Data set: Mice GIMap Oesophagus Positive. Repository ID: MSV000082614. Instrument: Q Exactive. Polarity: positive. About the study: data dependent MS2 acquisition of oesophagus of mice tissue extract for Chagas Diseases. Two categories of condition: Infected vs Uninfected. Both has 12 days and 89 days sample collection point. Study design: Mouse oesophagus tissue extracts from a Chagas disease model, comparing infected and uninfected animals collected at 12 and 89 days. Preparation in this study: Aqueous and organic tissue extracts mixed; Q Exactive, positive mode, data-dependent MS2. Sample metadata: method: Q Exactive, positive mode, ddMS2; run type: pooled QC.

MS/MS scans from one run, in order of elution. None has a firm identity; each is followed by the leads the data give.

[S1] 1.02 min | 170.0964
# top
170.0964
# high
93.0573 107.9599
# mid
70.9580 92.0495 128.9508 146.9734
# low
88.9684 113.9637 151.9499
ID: The ion is C12H12N+.

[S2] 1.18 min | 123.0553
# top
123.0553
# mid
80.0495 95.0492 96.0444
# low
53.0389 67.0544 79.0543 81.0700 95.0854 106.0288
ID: Tentatively Nicotinamide, NC(=O)c1cccnc1 or a related isomer (C6H6N2O, [M+H]+). Class: Pyridines and derivatives.
Assigned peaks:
- 123.0553 = C6H7N2O+ precursor
- 106.0288 = C6H4NO+ (loss of NH3)
- 96.0444 = C5H6NO+ (loss of HCN)
- 80.0495 = C5H6N+ (loss of HNCO)
- 67.0544 = C5H7+ (loss of CN2O)
- 53.0389 = C4H5+ (loss of C2H2N2O)
Ranked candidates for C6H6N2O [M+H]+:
- Nicotinamide, NC(=O)c1cccnc1, p=41%
- not listed, p=59%

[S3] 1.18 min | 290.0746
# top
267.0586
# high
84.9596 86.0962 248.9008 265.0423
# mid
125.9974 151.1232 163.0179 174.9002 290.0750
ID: Fragments with one fitting formula: 86.0962 C5H12N+. Often a marker: 86.0962 (leucine or isoleucine immonium); isomers are possible.

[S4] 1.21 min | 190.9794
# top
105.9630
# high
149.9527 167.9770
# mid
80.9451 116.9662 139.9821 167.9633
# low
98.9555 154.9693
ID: Likely inorganic or metal-containing ion.

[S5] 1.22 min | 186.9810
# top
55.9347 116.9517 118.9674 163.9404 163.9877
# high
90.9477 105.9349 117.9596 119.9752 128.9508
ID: Likely inorganic or metal-containing ion.

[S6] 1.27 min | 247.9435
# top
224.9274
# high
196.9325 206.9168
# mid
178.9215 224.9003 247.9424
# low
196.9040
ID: Likely inorganic or metal-containing ion.

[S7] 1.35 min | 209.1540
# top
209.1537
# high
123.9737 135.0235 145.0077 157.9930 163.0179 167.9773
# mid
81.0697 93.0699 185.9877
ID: The ion is C13H21O2+.

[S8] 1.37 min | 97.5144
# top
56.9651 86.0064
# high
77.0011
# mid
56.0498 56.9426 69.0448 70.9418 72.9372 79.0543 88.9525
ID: No confident match or formula.

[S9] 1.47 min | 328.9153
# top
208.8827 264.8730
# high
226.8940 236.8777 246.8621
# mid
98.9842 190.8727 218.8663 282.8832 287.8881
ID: Likely inorganic or metal-containing ion.

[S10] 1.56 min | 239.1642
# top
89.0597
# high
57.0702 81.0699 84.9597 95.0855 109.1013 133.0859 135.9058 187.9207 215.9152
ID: Likely formula C14H22O3 ([M+H]+, ion C14H23O3+).
Assigned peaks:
- 109.1013 = C8H13+ (loss of C6H10O3)
- 95.0855 = C7H11+ (loss of C7H12O3)
- 81.0699 = C6H9+ (loss of C8H14O3)
- 57.0702 = C4H9+ (loss of C10H14O3)

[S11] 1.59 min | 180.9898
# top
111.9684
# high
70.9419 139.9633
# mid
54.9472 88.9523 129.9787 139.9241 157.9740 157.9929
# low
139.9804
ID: Likely inorganic or metal-containing ion.

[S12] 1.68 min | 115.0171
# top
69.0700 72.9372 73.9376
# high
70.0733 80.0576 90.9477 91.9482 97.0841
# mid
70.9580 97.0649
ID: Not annotated.

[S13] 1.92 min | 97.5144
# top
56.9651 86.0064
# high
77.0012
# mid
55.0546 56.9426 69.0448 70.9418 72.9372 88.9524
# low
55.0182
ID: No annotation.

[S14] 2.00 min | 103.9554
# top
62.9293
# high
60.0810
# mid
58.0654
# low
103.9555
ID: Unknown.

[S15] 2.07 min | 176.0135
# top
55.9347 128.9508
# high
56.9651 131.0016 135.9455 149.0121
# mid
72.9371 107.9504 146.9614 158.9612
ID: Likely inorganic or metal-containing ion.

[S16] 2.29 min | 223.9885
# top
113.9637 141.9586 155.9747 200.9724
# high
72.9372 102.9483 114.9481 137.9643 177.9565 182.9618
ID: Likely inorganic or metal-containing ion.

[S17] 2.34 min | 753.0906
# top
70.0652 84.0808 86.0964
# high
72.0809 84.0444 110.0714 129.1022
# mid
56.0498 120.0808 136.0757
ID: Fragments with one fitting formula: 136.0757 C8H10NO+, 129.1022 C6H13N2O+, 120.0808 C8H10N+, 110.0714 C5H8N3+, 86.0964 C5H12N+, 84.0808 C5H10N+, 84.0444 C4H6NO+, 72.0809 C4H10N+, 70.0652 C4H8N+, 56.0498 C3H6N+. Often a marker: 120.0808 (phenylalanine immonium), 110.0714 (histidine immonium), 86.0964 (leucine or isoleucine immonium); isomers are possible.

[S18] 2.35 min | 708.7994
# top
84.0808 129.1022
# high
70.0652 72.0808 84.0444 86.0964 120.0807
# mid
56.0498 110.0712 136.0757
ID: Fragments with one fitting formula: 136.0757 C8H10NO+, 129.1022 C6H13N2O+, 120.0807 C8H10N+, 110.0712 C5H8N3+, 86.0964 C5H12N+, 84.0808 C5H10N+, 84.0444 C4H6NO+, 72.0808 C4H10N+, 70.0652 C4H8N+, 56.0498 C3H6N+. Often a marker: 120.0807 (phenylalanine immonium), 110.0712 (histidine immonium), 86.0964 (leucine or isoleucine immonium); isomers are possible.

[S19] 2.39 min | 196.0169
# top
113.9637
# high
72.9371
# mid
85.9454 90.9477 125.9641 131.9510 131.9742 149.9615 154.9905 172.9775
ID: Likely inorganic or metal-containing ion.

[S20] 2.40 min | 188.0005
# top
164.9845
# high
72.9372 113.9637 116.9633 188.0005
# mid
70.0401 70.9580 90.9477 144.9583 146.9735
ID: Likely inorganic or metal-containing ion.

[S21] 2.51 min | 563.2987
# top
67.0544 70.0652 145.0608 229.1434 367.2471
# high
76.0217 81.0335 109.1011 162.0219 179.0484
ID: Ranked ion formulas (unconfirmed): C26H47N2O9S+, score 0.66. The first would be C26H46N2O9S as [M+H]+. Assuming C26H47N2O9S+: fragment formulas: 367.2471 C21H35O5+, 229.1434 C12H21O4+, 162.0219 C5H8NO3S+, 145.0608 C5H9N2O3+, 109.1011 C8H13+, 81.0335 C5H5O+, 76.0217 C2H6NS+, 70.0652 C4H8N+, 67.0544 C5H7+.

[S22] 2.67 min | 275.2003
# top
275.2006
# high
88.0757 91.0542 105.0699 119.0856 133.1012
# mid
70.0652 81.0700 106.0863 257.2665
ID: Fragments with one fitting formula: 133.1012 C10H13+, 119.0856 C9H11+, 105.0699 C8H9+, 91.0542 C7H7+, 81.0700 C6H9+, 70.0652 C4H8N+. Often a marker: 91.0542 (benzyl or tropylium), 70.0652 (proline immonium); isomers are possible.

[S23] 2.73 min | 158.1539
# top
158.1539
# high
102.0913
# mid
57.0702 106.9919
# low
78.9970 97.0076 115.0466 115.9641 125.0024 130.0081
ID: The ion is C9H20NO+. A better scan would help confirm this.
Assigned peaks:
- 158.1539 = C9H20NO+ precursor
- 102.0913 = C5H12NO+ (loss of C4H8)
- 57.0702 = C4H9+ (loss of C5H11NO)

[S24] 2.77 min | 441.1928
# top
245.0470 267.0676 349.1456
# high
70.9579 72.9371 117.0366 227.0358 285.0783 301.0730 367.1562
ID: Likely iron adduct ion: FeC16H38N4O4Cl+.

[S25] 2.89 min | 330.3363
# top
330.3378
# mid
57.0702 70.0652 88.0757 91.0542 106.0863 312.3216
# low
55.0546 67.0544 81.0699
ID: Fragments with one fitting formula: 106.0863 C4H12NO2+, 91.0542 C7H7+, 88.0757 C4H10NO+, 81.0699 C6H9+, 70.0652 C4H8N+, 67.0544 C5H7+, 57.0702 C4H9+, 55.0546 C4H7+. Often a marker: 91.0542 (benzyl or tropylium), 70.0652 (proline immonium); isomers are possible.

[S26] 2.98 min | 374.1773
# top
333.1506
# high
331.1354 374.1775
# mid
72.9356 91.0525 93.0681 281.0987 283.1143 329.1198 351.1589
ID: Likely iron adduct ion: FeC17H35N2OCl+.

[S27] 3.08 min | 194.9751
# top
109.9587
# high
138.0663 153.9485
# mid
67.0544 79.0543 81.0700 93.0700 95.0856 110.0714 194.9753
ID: Unassigned.

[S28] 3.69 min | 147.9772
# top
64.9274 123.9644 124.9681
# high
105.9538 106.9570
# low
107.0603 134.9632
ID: Likely inorganic or metal-containing ion.

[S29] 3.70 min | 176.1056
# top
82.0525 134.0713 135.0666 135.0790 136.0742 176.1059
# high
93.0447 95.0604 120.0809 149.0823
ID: Fragments with one fitting formula: 149.0823 C7H9N4+, 135.0666 C6H7N4+, 134.0713 C7H8N3+, 120.0809 C8H10N+. Often a marker: 120.0809 (phenylalanine immonium); isomers are possible.

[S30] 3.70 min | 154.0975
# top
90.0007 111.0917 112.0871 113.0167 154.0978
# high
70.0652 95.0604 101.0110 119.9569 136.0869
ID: Likely formula C7H11N3O ([M+H]+, ion C7H12N3O+).
Assigned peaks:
- 154.0978 = C7H12N3O+ precursor
- 136.0869 = C7H10N3+ (loss of H2O)
- 112.0871 = C5H10N3+ (loss of C2H2O)
- 111.0917 = C6H11N2+ (loss of HNCO)
- 95.0604 = C5H7N2+ (loss of C2H5NO)
- 70.0652 = C4H8N+ (loss of C3H4N2O)
Ranked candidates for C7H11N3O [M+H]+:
- N-Acetylhistamine, CC(=O)NCCc1c[nH]cn1, p=21%
- C=NC=C(N=CC)NC(C)=O, p=3%
- not listed, p=76%

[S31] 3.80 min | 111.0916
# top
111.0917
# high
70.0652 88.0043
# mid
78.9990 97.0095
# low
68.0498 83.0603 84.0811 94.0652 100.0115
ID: The ion is C6H11N2+.

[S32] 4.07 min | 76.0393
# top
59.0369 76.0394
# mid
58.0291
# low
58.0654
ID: Likely formula C2H5NO2 ([M+H]+, ion C2H6NO2+). A better scan would help confirm this.
Assigned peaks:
- 76.0394 = C2H6NO2+ precursor
- 58.0291 = C2H4NO+ (loss of H2O)
Ranked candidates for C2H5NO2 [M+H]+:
- aci-nitroethane, CC=[N+]([O-])O, p=19%
- Acetohydroxamic acid, CC(=O)NO, p=10%
- N-hydroxy-N-methylformamide, CN(O)C=O, p=4%
- N-methoxymethanimine oxide, C=[N+]([O-])OC, p=3%
- not listed, p=64%

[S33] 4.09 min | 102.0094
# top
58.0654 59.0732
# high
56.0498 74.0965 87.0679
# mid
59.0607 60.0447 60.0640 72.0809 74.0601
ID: Unknown.

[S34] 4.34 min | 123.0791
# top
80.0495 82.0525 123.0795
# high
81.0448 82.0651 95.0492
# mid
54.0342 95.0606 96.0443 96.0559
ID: Fragments with one fitting formula: 96.0559 C4H6N3+, 95.0606 C5H7N2+, 95.0492 C6H7O+, 82.0651 C5H8N+, 81.0448 C4H5N2+, 80.0495 C5H6N+, 54.0342 C3H4N+.
